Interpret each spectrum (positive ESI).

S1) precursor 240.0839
69.070 3
73.029 4 C3H5O2+
83.086 2
86.060 4
87.044 83 C4H7O2+
95.086 2
158.081 35 C7H12NO3+
166.132 3
172.097 100 C8H14NO3+
173.100 4
176.959 3
180.063 4
215.779 3
240.085 21 precursor
Annotation: Best ion formula, uncertain: C9H15NNaO5+. This ion alone may not settle the call. Confidence 0.89. Retention time: 355 s.

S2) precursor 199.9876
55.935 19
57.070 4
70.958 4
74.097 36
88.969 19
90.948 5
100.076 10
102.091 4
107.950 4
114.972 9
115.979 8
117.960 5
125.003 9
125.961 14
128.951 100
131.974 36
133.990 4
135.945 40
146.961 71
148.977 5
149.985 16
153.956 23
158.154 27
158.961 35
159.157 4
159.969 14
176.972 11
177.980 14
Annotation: Reads as inorganic or metal-containing ion. Confidence 0.80. Retention time: 355 s.

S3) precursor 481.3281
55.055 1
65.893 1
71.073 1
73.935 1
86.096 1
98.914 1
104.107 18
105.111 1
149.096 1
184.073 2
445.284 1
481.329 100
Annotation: Ion formula C29H46NaO4+; adduct and structure open. This ion alone may not settle the call. Retention time: 356 s.

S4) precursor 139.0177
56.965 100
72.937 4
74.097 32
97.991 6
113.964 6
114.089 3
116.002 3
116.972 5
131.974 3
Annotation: Reads as inorganic or metal-containing ion. Confidence 0.80. Retention time: 357 s.

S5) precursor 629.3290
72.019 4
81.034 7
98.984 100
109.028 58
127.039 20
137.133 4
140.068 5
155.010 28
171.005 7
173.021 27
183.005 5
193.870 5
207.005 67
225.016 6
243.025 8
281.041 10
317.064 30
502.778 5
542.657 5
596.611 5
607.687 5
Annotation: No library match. Candidate ion formulas, none certain: C28H54O13P+, score 0.63; C33H50NaO10+, score 0.16. If right, neutral C28H53O13P, [M+H]+. Under C28H54O13P+: fragment formulas: 281.041 C9H14O8P+, 243.025 C6H12O8P+, 225.016 C6H10O7P+, 207.005 C6H8O6P+, 183.005 C4H8O6P+, 173.021 C3H10O6P+, 171.005 C3H8O6P+, 155.010 C3H8O5P+, 137.133 C10H17+, 127.039 C6H7O3+, 109.028 C6H5O2+, 98.984 H4O4P+, 81.034 C5H5O+. Retention time: 359 s.

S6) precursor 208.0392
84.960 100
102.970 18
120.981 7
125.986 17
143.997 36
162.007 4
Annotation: Likely calcium adduct ion: CaC7H10N3O2+. Confidence 0.80. Retention time: 360 s.

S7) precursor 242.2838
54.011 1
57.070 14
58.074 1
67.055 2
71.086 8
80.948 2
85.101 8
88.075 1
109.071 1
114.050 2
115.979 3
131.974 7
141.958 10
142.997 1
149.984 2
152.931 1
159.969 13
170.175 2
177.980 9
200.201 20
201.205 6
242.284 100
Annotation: Ion formula C16H36N+; adduct and structure open. Retention time: 360 s.

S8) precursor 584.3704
60.081 3
78.936 2
86.097 15 C5H12N+
104.107 100 C5H14NO+
125.000 4
144.066 4
184.074 16 C5H15NO4P+
427.985 2
584.367 4 precursor
Annotation: Best ion formula, uncertain: C31H55NO7P+. Likely class: Glycerophospholipids. Confidence 0.78. Retention time: 360 s.

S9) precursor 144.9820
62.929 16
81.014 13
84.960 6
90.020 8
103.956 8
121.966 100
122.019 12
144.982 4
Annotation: Reads as inorganic or metal-containing ion. Confidence 0.80. Retention time: 361 s.

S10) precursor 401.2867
115.037 27 C3H8NaO3+
145.061 2
146.873 2
157.919 1
187.045 2
250.939 1
309.238 3
344.953 2
401.287 100 precursor
Annotation: Best ion formula, uncertain: C20H42NaO6+. This scan alone may not settle the call. Confidence 0.72. Retention time: 362 s.

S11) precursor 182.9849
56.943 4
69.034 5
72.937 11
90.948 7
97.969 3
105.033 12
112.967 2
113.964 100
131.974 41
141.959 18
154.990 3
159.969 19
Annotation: Reads as inorganic or metal-containing ion. Confidence 0.80. Retention time: 363 s.

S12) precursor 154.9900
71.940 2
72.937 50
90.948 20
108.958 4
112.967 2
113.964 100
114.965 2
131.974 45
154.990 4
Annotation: Reads as inorganic or metal-containing ion. Confidence 0.80. Retention time: 364 s.

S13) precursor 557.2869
67.055 38 C5H7+
69.070 6 C5H9+
79.054 40 C6H7+
81.070 29 C6H9+
91.054 30 C7H7+
93.070 47 C7H9+
95.085 28 C7H11+
98.984 28 H4O4P+
105.070 22 C8H9+
107.085 17 C8H11+
117.070 18 C9H9+
119.085 18 C9H11+
121.101 12 C9H13+
129.055 6 C6H9O3+
129.069 7 C10H9+
131.085 18 C10H11+
133.101 17 C10H13+
135.117 8 C10H15+
145.101 17 C11H13+
147.116 5 C11H15+
155.010 19 C3H8O5P+
157.101 7 C12H13+
159.117 15 C12H15+
171.117 6 C13H15+
173.131 6 C13H17+
185.132 7 C14H17+
385.274 100 C25H37O3+
386.277 14
Annotation: Tentatively the lipid LPG 22:6 (C28H45O9P, [M+H]+). Confidence 0.64. Retention time: 365 s.

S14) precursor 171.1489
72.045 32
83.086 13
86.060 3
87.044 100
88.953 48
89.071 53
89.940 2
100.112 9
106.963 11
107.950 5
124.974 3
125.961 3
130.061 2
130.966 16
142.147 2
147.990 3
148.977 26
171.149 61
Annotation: Ion C9H19N2O+, likely [M+H]+ of C9H18N2O; structure open. Much of the strong signal is not assigned to this ion. Retention time: 365 s.

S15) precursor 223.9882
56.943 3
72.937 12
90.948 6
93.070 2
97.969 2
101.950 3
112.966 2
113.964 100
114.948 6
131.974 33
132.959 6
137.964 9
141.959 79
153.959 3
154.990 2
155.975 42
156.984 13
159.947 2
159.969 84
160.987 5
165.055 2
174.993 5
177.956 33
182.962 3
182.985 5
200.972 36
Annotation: Reads as inorganic or metal-containing ion. Confidence 0.80. Retention time: 365 s.

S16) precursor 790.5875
57.034 9 C3H5O+
59.050 100 C3H7O+
115.075 8 C6H11O2+
117.091 39 C6H13O2+
175.133 14 C9H19O3+
233.175 3
Annotation: Likely CC(O)COC(C)COC(C)COC(C)COC(C)COC(C)COC(C)COC(C)COC(C)COC(C)COC(C)COC(C)COC(C)CO (C39H80O14, [M+NH4]+). Likely class: Organooxygen compounds. Confidence 0.77. Retention time: 368 s.
Ranked candidates for C39H80O14 [M+NH4]+: CC(O)COC(C)COC(C)COC(C)COC(C)COC(C)COC(C)COC(C)COC(C)COC(C)COC(C)COC(C)COC(C)CO (0.77) | not listed (0.23)

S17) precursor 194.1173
58.066 19 C3H8N+
107.049 3 C7H7O+
111.969 3
112.967 3
116.968 3
129.979 2
130.977 1
135.044 56 C8H7O2+
136.047 2
194.118 100 precursor
Annotation: Tentatively (4-carboxyphenyl)methyl-trimethylazanium, C[N+](C)(C)Cc1ccc(C(=O)O)cc1 (C11H16NO2, [M]+). Confidence 0.58. Retention time: 368 s.
Ranked candidates for C11H16NO2 [M]+: (4-carboxyphenyl)methyl-trimethylazanium, C[N+](C)(C)Cc1ccc(C(=O)O)cc1 (0.58) | (3-carboxyphenyl)methyl-trimethylazanium, C[N+](C)(C)Cc1cccc(C(=O)O)c1 (0.06) | not listed (0.36)

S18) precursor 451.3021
50.054 2
75.050 2
90.977 3
93.042 2
115.036 30 C3H8NaO3+
161.916 2
283.119 2
359.254 7 C21H36NaO3+
451.303 100 precursor
Annotation: Ion C24H44NaO6+, likely [M+Na]+ of C24H44O6; structure open. Confidence 0.70. Retention time: 370 s.
Ranked candidates for C24H44O6 [M+Na]+: Sorbitan monooleate, CCCCCCCCC=CCCCCCCCC(=O)OCC(O)C1OCC(O)C1O (0.28) | Triheptanoin, CCCCCCC(=O)OCC(COC(=O)CCCCCC)OC(=O)CCCCCC (0.06) | CCCCCCCCCCCCOC(=O)CCCC(=O)OCC1(CC)COCOC1 (0.04) | not listed (0.62)

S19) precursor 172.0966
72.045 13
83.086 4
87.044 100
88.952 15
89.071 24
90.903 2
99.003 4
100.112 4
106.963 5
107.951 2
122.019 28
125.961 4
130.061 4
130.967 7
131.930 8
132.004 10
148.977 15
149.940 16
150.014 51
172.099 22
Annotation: Best ion formula, uncertain: C8H14NO3+. Retention time: 370 s.

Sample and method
Source: Mus musculus
Mass spectrometer: Q Exactive
Preparation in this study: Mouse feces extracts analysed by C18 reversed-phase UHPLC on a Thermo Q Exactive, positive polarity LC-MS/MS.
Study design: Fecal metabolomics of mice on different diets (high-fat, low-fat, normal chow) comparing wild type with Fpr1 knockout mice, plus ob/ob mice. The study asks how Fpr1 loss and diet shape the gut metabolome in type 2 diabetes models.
Genotype: ob/ob leptin-deficient
Medium: normal chow diet
Material: feces
Project: SEED - Fpr1
